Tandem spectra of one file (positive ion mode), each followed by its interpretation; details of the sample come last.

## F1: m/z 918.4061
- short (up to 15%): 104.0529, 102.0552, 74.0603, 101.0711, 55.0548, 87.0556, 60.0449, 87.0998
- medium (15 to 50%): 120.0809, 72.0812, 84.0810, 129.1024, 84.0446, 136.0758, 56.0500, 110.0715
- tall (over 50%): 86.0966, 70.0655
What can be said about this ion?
Low-mass fragments fit 136.0758 C8H10NO+, 129.1024 C6H13N2O+, 120.0809 C8H10N+, 110.0715 C5H8N3+, 102.0552 C4H8NO2+, 101.0711 C4H9N2O+, 87.0556 C3H7N2O+, 86.0966 C5H12N+, 84.0810 C5H10N+, 84.0446 C4H6NO+, 74.0603 C3H8NO+, 72.0812 C4H10N+, 70.0655 C4H8N+, 60.0449 C2H6NO+, 56.0500 C3H6N+, 55.0548 C4H7+. RT = 5.1 min

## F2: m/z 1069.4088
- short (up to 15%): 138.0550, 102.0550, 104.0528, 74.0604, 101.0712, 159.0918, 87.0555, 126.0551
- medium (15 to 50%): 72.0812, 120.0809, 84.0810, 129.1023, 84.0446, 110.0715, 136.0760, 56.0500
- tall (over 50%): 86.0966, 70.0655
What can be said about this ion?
Low-mass fragments fit 159.0918 C10H11N2+, 138.0550 C7H8NO2+, 136.0760 C8H10NO+, 129.1023 C6H13N2O+, 126.0551 C6H8NO2+, 120.0809 C8H10N+, 110.0715 C5H8N3+, 102.0550 C4H8NO2+, 101.0712 C4H9N2O+, 87.0555 C3H7N2O+, 86.0966 C5H12N+, 84.0810 C5H10N+, 84.0446 C4H6NO+, 74.0604 C3H8NO+, 72.0812 C4H10N+, 70.0655 C4H8N+, 56.0500 C3H6N+. RT = 5.1 min

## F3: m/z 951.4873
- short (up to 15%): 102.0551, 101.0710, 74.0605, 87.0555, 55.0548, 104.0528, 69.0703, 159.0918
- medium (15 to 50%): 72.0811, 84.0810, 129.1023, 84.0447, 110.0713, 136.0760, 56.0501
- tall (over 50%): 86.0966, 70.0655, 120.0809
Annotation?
Low-mass fragments fit 159.0918 C10H11N2+, 136.0760 C8H10NO+, 129.1023 C6H13N2O+, 120.0809 C8H10N+, 110.0713 C5H8N3+, 102.0551 C4H8NO2+, 101.0710 C4H9N2O+, 87.0555 C3H7N2O+, 86.0966 C5H12N+, 84.0810 C5H10N+, 84.0447 C4H6NO+, 74.0605 C3H8NO+, 72.0811 C4H10N+, 70.0655 C4H8N+, 69.0703 C5H9+, 56.0501 C3H6N+, 55.0548 C4H7+. RT = 5.1 min

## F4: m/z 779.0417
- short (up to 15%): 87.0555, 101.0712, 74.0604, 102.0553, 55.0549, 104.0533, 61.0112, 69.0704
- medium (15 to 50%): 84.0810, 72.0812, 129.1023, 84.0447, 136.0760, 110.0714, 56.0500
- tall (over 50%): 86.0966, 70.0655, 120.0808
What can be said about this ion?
Low-mass fragments fit 136.0760 C8H10NO+, 129.1023 C6H13N2O+, 120.0808 C8H10N+, 110.0714 C5H8N3+, 102.0553 C4H8NO2+, 101.0712 C4H9N2O+, 87.0555 C3H7N2O+, 86.0966 C5H12N+, 84.0810 C5H10N+, 84.0447 C4H6NO+, 74.0604 C3H8NO+, 72.0812 C4H10N+, 70.0655 C4H8N+, 56.0500 C3H6N+, 55.0549 C4H7+. RT = 5.1 min

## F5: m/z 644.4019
- short (up to 15%): 416.3235, 161.1329 [C12H17+], 95.0856 [C7H11+], 243.2111 [C18H27+], 215.1801 [C16H23+], 135.1169 [C10H15+], 189.1640 [C14H21+], 175.1484 [C13H19+]
- medium (15 to 50%): 397.3113
- tall (over 50%): 415.3215 [C27H43O3+]
Annotation?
Likely formula C33H54O11 ([M+NH4]+, ion C33H58NO11+). Class: Steroids and steroid derivatives. RT = 5.2 min

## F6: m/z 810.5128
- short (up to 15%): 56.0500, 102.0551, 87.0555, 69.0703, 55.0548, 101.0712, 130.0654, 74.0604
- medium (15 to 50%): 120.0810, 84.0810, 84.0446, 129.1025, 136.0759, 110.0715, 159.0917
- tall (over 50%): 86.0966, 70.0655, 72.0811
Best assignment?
Low-mass fragments fit 159.0917 C10H11N2+, 136.0759 C8H10NO+, 130.0654 C9H8N+, 129.1025 C6H13N2O+, 120.0810 C8H10N+, 110.0715 C5H8N3+, 102.0551 C4H8NO2+, 101.0712 C4H9N2O+, 87.0555 C3H7N2O+, 86.0966 C5H12N+, 84.0810 C5H10N+, 84.0446 C4H6NO+, 74.0604 C3H8NO+, 72.0811 C4H10N+, 70.0655 C4H8N+, 69.0703 C5H9+, 56.0500 C3H6N+, 55.0548 C4H7+. RT = 5.3 min

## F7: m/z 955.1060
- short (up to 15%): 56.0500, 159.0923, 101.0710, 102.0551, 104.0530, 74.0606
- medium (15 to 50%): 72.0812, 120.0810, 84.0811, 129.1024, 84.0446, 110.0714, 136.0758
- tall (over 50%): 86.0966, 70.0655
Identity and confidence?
Low-mass fragments fit 159.0923 C10H11N2+, 136.0758 C8H10NO+, 129.1024 C6H13N2O+, 120.0810 C8H10N+, 110.0714 C5H8N3+, 102.0551 C4H8NO2+, 101.0710 C4H9N2O+, 86.0966 C5H12N+, 84.0811 C5H10N+, 84.0446 C4H6NO+, 72.0812 C4H10N+, 70.0655 C4H8N+, 56.0500 C3H6N+. RT = 5.4 min

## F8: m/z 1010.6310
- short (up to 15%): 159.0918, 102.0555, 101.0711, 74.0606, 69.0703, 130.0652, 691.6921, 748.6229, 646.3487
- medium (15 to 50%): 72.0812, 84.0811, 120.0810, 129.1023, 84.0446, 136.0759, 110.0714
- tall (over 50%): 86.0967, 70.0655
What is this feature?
Low-mass fragments fit 159.0918 C10H11N2+, 136.0759 C8H10NO+, 129.1023 C6H13N2O+, 120.0810 C8H10N+, 110.0714 C5H8N3+, 102.0555 C4H8NO2+, 101.0711 C4H9N2O+, 86.0967 C5H12N+, 84.0811 C5H10N+, 84.0446 C4H6NO+, 74.0606 C3H8NO+, 72.0812 C4H10N+, 70.0655 C4H8N+, 69.0703 C5H9+. RT = 5.4 min

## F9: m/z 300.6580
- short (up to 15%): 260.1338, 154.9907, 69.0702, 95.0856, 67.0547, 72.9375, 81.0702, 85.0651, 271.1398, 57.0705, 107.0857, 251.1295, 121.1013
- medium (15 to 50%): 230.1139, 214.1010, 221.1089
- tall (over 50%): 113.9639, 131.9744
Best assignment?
Low-mass fragments fit 95.0856 C7H11+, 85.0651 C5H9O+, 81.0702 C6H9+, 69.0702 C5H9+, 67.0547 C5H7+, 57.0705 C4H9+. RT = 5.5 min

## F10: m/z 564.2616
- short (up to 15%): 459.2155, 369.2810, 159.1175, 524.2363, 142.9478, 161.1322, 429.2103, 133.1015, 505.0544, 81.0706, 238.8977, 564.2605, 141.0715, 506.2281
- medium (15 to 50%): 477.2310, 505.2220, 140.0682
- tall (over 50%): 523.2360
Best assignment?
Low-mass fragments fit 161.1322 C12H17+, 159.1175 C12H15+, 133.1015 C10H13+, 81.0706 C6H9+. RT = 5.6 min

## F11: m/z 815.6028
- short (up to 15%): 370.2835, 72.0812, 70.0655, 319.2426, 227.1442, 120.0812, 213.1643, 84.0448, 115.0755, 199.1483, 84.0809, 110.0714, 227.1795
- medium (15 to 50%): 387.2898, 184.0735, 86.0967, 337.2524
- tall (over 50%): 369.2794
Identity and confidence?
Low-mass fragments fit 120.0812 C8H10N+, 115.0755 C6H11O2+, 110.0714 C5H8N3+, 86.0967 C5H12N+, 84.0809 C5H10N+, 84.0448 C4H6NO+, 72.0812 C4H10N+, 70.0655 C4H8N+. RT = 5.7 min

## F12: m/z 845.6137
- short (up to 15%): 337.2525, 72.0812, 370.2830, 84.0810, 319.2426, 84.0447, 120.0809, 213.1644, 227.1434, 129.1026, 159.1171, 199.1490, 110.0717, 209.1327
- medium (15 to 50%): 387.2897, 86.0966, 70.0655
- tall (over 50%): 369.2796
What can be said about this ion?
Low-mass fragments fit 159.1171 C12H15+, 129.1026 C6H13N2O+, 120.0809 C8H10N+, 86.0966 C5H12N+, 84.0810 C5H10N+, 84.0447 C4H6NO+, 72.0812 C4H10N+, 70.0655 C4H8N+. RT = 5.7 min

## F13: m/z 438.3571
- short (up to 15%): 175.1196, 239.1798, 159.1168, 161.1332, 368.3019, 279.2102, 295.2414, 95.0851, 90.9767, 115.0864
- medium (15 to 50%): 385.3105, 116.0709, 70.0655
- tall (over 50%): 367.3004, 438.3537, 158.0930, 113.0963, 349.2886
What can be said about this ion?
Low-mass fragments fit 161.1332 C12H17+, 159.1168 C12H15+, 116.0709 C5H10NO2+, 115.0864 C5H11N2O+, 113.0963 C7H13O+, 95.0851 C7H11+, 70.0655 C4H8N+. RT = 5.9 min

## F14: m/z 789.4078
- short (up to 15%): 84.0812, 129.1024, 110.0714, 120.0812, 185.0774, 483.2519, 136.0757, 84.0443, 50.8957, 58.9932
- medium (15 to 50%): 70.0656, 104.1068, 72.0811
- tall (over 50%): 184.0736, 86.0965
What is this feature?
Low-mass fragments fit 136.0757 C8H10NO+, 129.1024 C6H13N2O+, 120.0812 C8H10N+, 110.0714 C5H8N3+, 104.1068 C5H14NO+, 86.0965 C5H12N+, 84.0812 C5H10N+, 84.0443 C4H6NO+, 72.0811 C4H10N+, 70.0656 C4H8N+. RT = 5.9 min

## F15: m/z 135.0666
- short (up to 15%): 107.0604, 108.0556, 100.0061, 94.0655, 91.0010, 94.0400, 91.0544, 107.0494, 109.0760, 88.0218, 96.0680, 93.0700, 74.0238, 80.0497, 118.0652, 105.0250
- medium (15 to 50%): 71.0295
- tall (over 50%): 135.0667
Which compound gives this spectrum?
Best ion formula, uncertain: C6H7N4+. RT = 6.0 min
